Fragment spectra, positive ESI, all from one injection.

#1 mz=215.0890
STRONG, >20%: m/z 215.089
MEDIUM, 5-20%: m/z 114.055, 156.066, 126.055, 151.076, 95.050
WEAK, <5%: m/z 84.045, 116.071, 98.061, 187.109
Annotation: Best ion formula, uncertain: C8H16NaO5+. A better scan would help confirm this. Eluted at 64 s.

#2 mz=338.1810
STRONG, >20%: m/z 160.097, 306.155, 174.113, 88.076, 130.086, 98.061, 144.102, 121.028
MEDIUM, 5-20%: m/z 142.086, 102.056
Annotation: Losses from the precursor: CH4O to 306.155. Formula candidates: C14H28NO8+ (88% of fragment height). Under C14H28NO8+: fragments: 306.155 C13H24NO7+, 174.113 C8H16NO3+, 160.097 C7H14NO3+, 121.028 C7H5O2+. Eluted at 56 s.

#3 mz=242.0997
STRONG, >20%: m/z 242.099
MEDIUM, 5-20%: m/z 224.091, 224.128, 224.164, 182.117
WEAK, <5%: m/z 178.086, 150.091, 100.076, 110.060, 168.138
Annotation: Losses from the precursor: H2O to 224.091. Small ions: 100.076 C5H10NO+. Eluted at 72 s.

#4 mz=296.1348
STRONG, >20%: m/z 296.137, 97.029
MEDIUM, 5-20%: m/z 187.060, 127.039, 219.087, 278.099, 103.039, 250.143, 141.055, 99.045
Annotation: Small ions: 103.039 C4H7O3+, 99.045 C5H7O2+. Eluted at 86 s.

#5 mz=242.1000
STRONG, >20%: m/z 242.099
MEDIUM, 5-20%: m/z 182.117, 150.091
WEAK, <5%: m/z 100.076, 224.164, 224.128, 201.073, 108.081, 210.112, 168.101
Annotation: Small ions: 100.076 C5H10NO+. Eluted at 65 s.

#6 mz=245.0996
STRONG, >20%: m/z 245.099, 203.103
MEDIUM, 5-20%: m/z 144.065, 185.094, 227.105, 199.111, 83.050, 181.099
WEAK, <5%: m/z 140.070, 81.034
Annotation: Best ion formula, uncertain: C9H18NaO6+. A better scan would help confirm this. Eluted at 82 s.

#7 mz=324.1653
STRONG, >20%: m/z 292.139 [C12H22NO7+], 130.086 [C6H12NO2+], 146.081 [C6H12NO3+], 84.045 [C4H6NO+], 162.076 [C6H12NO4+], 274.130 [C12H20NO6+], 226.071 [C10H12NO5+], 116.071 [C5H10NO2+], 144.066 [C6H10NO3+]
MEDIUM, 5-20%: m/z 98.061 [C5H8NO+]
Annotation: Best ion formula, uncertain: C13H26NO8+. Confidence 0.69. Eluted at 64 s.

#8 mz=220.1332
STRONG, >20%: m/z 220.133 [precursor], 170.081, 128.071 [C6H10NO2+], 111.044 [C6H7O2+], 126.055 [C6H8NO2+]
MEDIUM, 5-20%: m/z 84.045 [C4H6NO+], 83.050 [C5H7O+], 188.092, 110.060 [C6H8NO+], 152.071 [C8H10NO2+]
Annotation: Likely formula C13H17NO2 ([M+H]+, ion C13H18NO2+). Confidence 0.79. Eluted at 91 s.

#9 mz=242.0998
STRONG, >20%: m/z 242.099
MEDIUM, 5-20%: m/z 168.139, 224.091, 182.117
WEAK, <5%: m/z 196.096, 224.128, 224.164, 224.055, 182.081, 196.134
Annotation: Best ion formula, uncertain: C9H17NNaO5+. A better scan would help confirm this. Eluted at 78 s.

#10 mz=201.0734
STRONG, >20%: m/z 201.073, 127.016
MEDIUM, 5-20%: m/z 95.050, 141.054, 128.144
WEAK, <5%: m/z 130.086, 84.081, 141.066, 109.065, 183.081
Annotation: Small ions: 141.066 C6H9N2O2+. Eluted at 59 s.

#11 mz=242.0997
STRONG, >20%: m/z 242.100 [precursor]
MEDIUM, 5-20%: m/z 224.090 [C9H15NNaO4+]
WEAK, <5%: m/z 224.128, 182.118, 182.081 [C9H12NO3+], 136.075 [C8H10NO+], 168.102 [C9H14NO2+], 150.091 [C9H12NO+], 224.054, 224.165
Annotation: Best ion formula, uncertain: C9H17NNaO5+. A better scan would help confirm this. Confidence 0.80. Eluted at 84 s.

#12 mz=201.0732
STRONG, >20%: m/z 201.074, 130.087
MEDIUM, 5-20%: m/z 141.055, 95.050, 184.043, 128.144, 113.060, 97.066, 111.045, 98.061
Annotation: Composition C7H14NaO5+; not identified further. A better scan would help confirm this. Eluted at 83 s.

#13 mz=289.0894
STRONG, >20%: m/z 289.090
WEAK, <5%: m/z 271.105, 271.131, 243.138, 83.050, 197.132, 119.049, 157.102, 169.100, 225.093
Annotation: Composition C10H18NaO8+; not identified further. Another ion of the same compound would help confirm this. Eluted at 83 s.

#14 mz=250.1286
STRONG, >20%: m/z 138.055 [C7H8NO2+], 126.055 [C6H8NO2+], 218.102 [C9H16NO5+], 168.066 [C8H10NO3+], 200.092 [C9H14NO4+]
MEDIUM, 5-20%: m/z 144.066 [C6H10NO3+], 182.081 [C9H12NO3+], 186.076 [C8H12NO4+], 84.045 [C4H6NO+], 140.071 [C7H10NO2+]
Annotation: [M+H]+ of C10H19NO6; a weak lead is COC1OC(CO)C(OC)C(O)C1NC(C)=O or something close to it. Class: Organooxygen compounds. Confidence 0.50. Eluted at 61 s.

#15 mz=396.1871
STRONG, >20%: m/z 138.055 [C7H8NO2+], 168.065 [C8H10NO3+], 126.055 [C6H8NO2+]
MEDIUM, 5-20%: m/z 218.102 [C9H16NO5+], 186.076 [C8H12NO4+], 84.045 [C4H6NO+], 144.066 [C6H10NO3+], 98.061 [C5H8NO+], 379.113, 378.124
Annotation: [M+H]+ of C16H29NO10; a weak lead is COC1OC(C)C(OC2OC(CO)C(O)C(OC)C2NC(C)=O)C(O)C1O or something close to it. Class: Organooxygen compounds. Confidence 0.50. Eluted at 79 s.

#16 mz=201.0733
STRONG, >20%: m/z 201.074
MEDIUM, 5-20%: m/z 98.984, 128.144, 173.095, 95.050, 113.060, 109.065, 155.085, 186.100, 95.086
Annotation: Best ion formula, uncertain: C7H14NaO5+. A better scan would help confirm this. Eluted at 47 s.

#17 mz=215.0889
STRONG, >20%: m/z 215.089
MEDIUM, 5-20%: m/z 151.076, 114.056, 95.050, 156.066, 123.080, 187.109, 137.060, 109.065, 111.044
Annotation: Small ions: 156.066 C7H10NO3+. Eluted at 82 s.

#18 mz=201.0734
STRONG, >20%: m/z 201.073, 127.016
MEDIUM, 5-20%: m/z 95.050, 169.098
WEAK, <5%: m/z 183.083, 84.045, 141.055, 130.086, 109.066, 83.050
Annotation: Likely formula C7H14O5 ([M+Na]+, ion C7H14NaO5+). Eluted at 65 s.

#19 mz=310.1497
STRONG, >20%: m/z 278.123, 88.040 [C3H6NO2+], 165.055 [C9H9O3+], 250.144, 260.113 [C11H18NO6+], 165.091 [C10H13O2+], 116.071 [C5H10NO2+], 192.103 [C11H14NO2+], 102.055 [C4H8NO2+], 252.122
Annotation: Likely formula C12H23NO8 ([M+H]+, ion C12H24NO8+). A better scan would help confirm this. Confidence 0.73. Eluted at 46 s.

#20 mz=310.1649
STRONG, >20%: m/z 310.164 [precursor]
MEDIUM, 5-20%: m/z 88.040 [C3H6NO2+], 250.144 [C14H20NO3+], 192.102 [C11H14NO2+], 292.131 [C16H20O5+•], 293.112, 252.124 [C13H18NO4+], 132.081 [C9H10N+]
WEAK, <5%: m/z 165.091 [C10H13O2+], 149.097 [C10H13O+]
Annotation: Best ion formula, uncertain: C16H24NO5+. Confidence 0.75. Eluted at 88 s.

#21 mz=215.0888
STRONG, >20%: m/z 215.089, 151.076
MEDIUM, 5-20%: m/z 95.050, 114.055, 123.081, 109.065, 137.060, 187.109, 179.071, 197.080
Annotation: No confident match or formula. Eluted at 87 s.

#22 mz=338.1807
STRONG, >20%: m/z 160.097 [C7H14NO3+], 306.155 [C13H24NO7+], 118.086 [C5H12NO2+], 98.061 [C5H8NO+], 130.087 [C6H12NO2+], 321.108, 146.082 [C6H12NO3+]
MEDIUM, 5-20%: m/z 320.120, 84.045 [C4H6NO+], 142.087 [C7H12NO2+]
Annotation: Likely formula C14H27NO8 ([M+H]+, ion C14H28NO8+). Confidence 0.88. Eluted at 81 s.

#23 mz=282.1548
STRONG, >20%: m/z 197.081 [C10H13O4+], 151.076 [C9H11O2+], 215.092 [C10H15O5+], 236.128, 197.045, 179.070 [C10H11O3+]
MEDIUM, 5-20%: m/z 264.122, 224.092, 97.029 [C5H5O2+], 95.050 [C6H7O+]
Annotation: Best ion formula, uncertain: C11H24NO7+. Confidence 0.76. Eluted at 89 s.

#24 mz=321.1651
STRONG, >20%: m/z 195.065 [C10H11O4+], 138.055 [C7H8NO2+], 289.142, 303.132 [C13H21NO7+•], 303.097, 271.130 [C12H19N2O5+], 193.098 [C10H13N2O2+], 177.067, 235.108 [C12H15N2O3+], 135.044 [C8H7O2+]
Annotation: Likely formula C13H24N2O7 ([M+H]+, ion C13H25N2O7+). Confidence 0.85. Eluted at 85 s.

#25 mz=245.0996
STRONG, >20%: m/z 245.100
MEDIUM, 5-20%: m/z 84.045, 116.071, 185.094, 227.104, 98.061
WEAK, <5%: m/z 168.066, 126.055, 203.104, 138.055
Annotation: Best ion formula, uncertain: C9H18NaO6+. A better scan would help confirm this. Eluted at 55 s.

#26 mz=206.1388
STRONG, >20%: m/z 156.066, 114.055, 75.045 [C3H7O2+], 206.138 [precursor], 76.048, 174.113 [C8H16NO3+], 118.087 [C5H12NO2+], 97.029 [C5H5O2+], 98.061 [C5H8NO+]
MEDIUM, 5-20%: m/z 126.055 [C6H8NO2+]
Annotation: Composition C9H20NO4+; not identified further. Confidence 0.91. Eluted at 60 s.

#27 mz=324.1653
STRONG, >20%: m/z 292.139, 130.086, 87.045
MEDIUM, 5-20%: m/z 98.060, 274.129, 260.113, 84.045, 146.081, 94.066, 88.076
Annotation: Losses from the precursor: CH4O to 292.139. Formula candidates: C13H26NO8+ (93% of fragment height). Under C13H26NO8+: assigned ions: 292.139 C12H22NO7+, 274.129 C12H20NO6+, 260.113 C11H18NO6+, 87.045 C4H7O2+. Eluted at 75 s.

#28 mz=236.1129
STRONG, >20%: m/z 138.055 [C7H8NO2+], 126.055 [C6H8NO2+], 144.066 [C6H10NO3+], 84.045 [C4H6NO+], 186.076 [C8H12NO4+]
MEDIUM, 5-20%: m/z 204.087 [C8H14NO5+], 168.066 [C8H10NO3+], 96.045 [C5H6NO+], 98.060 [C5H8NO+], 97.029 [C5H5O2+]
Annotation: [M+H]+ of C9H17NO6; probably Methyl 2-acetamido-2-deoxy-glucopyranoside, COC1OC(CO)C(O)C(O)C1NC(C)=O or a near isomer. Class: Organooxygen compounds. Confidence 0.78. Eluted at 45 s.

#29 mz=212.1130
STRONG, >20%: m/z 85.029 [C4H5O2+], 145.050 [C6H9O4+], 163.060 [C6H11O5+], 127.039 [C6H7O3+], 91.040 [C3H7O3+], 97.029 [C5H5O2+]
MEDIUM, 5-20%: m/z 99.045 [C5H7O2+], 109.029 [C6H5O2+]
WEAK, <5%: m/z 81.034, 87.045
Annotation: [M+NH4]+ of C7H14O6; a weak lead is Methyl beta-galactoside, COC1OC(CO)C(O)C(O)C1O or something close to it. Class: Organooxygen compounds. Confidence 0.51. Eluted at 45 s.
Ranked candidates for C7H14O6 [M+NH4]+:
  51% Methyl beta-galactoside, COC1OC(CO)C(O)C(O)C1O
  11% 1-(5-hydroxy-4-methoxy-1,3-dioxan-2-yl)ethane-1,2-diol, COC1OC(C(O)CO)OCC1O
  38% something else

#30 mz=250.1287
STRONG, >20%: m/z 138.055 [C7H8NO2+], 168.066 [C8H10NO3+], 126.055 [C6H8NO2+]
MEDIUM, 5-20%: m/z 218.102 [C9H16NO5+], 96.045 [C5H6NO+], 84.045 [C4H6NO+], 200.092 [C9H14NO4+], 98.061 [C5H8NO+], 158.081 [C7H12NO3+], 97.029 [C5H5O2+]
Annotation: [M+H]+ of C10H19NO6; a weak lead is COC1OC(CO)C(OC)C(O)C1NC(C)=O or something close to it. Class: Organooxygen compounds. Confidence 0.50. Eluted at 54 s.

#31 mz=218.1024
STRONG, >20%: m/z 138.055 [C7H8NO2+]
MEDIUM, 5-20%: m/z 126.055 [C6H8NO2+], 96.045 [C5H6NO+], 168.066 [C8H10NO3+], 84.045 [C4H6NO+], 98.060 [C5H8NO+]
WEAK, <5%: m/z 97.029 [C5H5O2+], 144.066 [C6H10NO3+], 140.071, 158.081
Annotation: [M+H-H2O]+ of C9H17NO6; a weak lead is COC1C(CO)OC(O)C(NC(C)=O)C1O or something close to it. Class: Organooxygen compounds. Confidence 0.50. Eluted at 52 s.
Ranked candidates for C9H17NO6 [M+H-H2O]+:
  16% COC1C(CO)OC(O)C(NC(C)=O)C1O
  16% COC1C(O)C(CO)OC(O)C1NC(C)=O
  9% COCC1OC(O)C(NC(C)=O)C(O)C1O
  7% Methyl 2-acetamido-2-deoxy-glucopyranoside, COC1OC(CO)C(O)C(O)C1NC(C)=O
  52% something else

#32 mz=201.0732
STRONG, >20%: m/z 201.074 [precursor]
MEDIUM, 5-20%: m/z 141.055 [C7H9O3+], 140.108, 113.060 [C6H9O2+], 123.045 [C7H7O2+], 184.044, 95.050 [C6H7O+], 137.060, 97.066 [C6H9O+], 128.144
Annotation: Likely formula C7H14O5 ([M+Na]+, ion C7H14NaO5+). Confidence 0.75. Eluted at 89 s.

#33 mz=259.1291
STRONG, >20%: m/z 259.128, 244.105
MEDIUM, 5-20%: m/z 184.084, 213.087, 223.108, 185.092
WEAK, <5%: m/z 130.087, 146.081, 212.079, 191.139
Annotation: Losses from the precursor: 2 H2O to 223.108, C2H6O to 213.087, C5H7NO3 to 130.087. Small ions: 146.081 C6H12NO3+, 130.087 C6H12NO2+. Eluted at 37 s.

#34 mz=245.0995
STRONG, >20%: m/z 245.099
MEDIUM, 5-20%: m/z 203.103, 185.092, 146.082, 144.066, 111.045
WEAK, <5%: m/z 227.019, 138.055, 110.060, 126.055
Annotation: Small ions: 138.055 C7H8NO2+, 126.055 C6H8NO2+, 110.060 C6H8NO+. Eluted at 76 s.

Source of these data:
Source given for the study: environmental samples
Mass spectrometer: Q Exactive
Preparation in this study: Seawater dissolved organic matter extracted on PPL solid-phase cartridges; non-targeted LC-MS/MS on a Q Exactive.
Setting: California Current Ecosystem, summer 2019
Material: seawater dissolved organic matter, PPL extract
Extract: PPL solid-phase extraction
Data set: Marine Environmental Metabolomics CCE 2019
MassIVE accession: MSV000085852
